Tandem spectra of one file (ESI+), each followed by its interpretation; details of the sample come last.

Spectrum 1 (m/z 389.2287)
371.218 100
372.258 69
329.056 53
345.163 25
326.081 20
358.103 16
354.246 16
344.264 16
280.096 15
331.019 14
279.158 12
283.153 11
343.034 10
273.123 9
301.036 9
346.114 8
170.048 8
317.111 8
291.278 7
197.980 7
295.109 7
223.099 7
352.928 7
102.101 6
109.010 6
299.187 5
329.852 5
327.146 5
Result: Losses from the precursor: H2O to 371.218. By mass alone: 102.101 C4H12N3+. Formula: undetermined. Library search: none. tR 100 s.

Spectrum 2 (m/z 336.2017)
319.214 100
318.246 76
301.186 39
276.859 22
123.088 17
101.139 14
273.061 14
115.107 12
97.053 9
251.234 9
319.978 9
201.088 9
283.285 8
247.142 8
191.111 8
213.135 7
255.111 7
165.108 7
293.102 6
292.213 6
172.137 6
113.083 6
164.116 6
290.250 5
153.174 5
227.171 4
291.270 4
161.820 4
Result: Ion formula probably C15H30NO7+. This ion alone may not settle the call. Much of the strong signal is not assigned to this ion. tR 101 s.

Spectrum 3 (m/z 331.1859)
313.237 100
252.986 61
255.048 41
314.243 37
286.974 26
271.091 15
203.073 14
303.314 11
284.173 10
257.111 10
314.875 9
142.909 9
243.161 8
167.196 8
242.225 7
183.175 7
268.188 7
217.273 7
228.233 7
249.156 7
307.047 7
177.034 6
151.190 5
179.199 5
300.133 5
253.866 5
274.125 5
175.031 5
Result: Ion formula probably C15H27N2O6+. This ion alone may not settle the call. Much of the strong signal is not assigned to this ion. tR 106 s.

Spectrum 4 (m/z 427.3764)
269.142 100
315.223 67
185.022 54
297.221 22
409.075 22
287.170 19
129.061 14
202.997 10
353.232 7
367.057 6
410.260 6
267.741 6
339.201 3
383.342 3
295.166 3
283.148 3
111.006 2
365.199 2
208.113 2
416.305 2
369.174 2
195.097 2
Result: Ion formula probably C26H51O4+. This scan alone may not settle the call. Much of the strong signal is not assigned to this ion. tR 114 s.

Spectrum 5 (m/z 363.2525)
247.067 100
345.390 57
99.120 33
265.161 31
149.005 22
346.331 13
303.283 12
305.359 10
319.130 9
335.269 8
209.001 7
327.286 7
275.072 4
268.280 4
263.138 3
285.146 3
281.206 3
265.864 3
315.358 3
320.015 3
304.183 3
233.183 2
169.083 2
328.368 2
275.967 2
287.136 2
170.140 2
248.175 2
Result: Ion formula probably C22H35O4+. This scan alone may not settle the call. Much of the strong signal is not assigned to this ion. tR 121 s.

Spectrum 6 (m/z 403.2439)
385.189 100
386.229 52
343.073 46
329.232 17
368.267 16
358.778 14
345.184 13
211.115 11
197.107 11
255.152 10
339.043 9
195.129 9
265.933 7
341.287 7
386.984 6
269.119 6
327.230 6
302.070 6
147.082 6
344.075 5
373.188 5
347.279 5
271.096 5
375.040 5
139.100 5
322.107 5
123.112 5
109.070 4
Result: Ion formula probably C22H36NaO5+. This scan alone may not settle the call. Much of the strong signal is not assigned to this ion. tR 123 s.

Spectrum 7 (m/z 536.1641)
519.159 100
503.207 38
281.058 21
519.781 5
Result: Likely siloxane background ion. This scan alone may not settle the call. tR 130 s.

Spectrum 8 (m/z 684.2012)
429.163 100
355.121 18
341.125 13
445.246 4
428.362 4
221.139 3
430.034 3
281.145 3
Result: Likely siloxane background ion. This scan alone may not settle the call. tR 134 s.

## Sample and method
Sample origin: Homo sapiens
Acquired on: LTQ Orbitrap Velos
Time: 24 h
Method: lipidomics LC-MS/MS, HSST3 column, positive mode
Treatment: mock infection (control)
Material: primary lung fibroblasts
Project: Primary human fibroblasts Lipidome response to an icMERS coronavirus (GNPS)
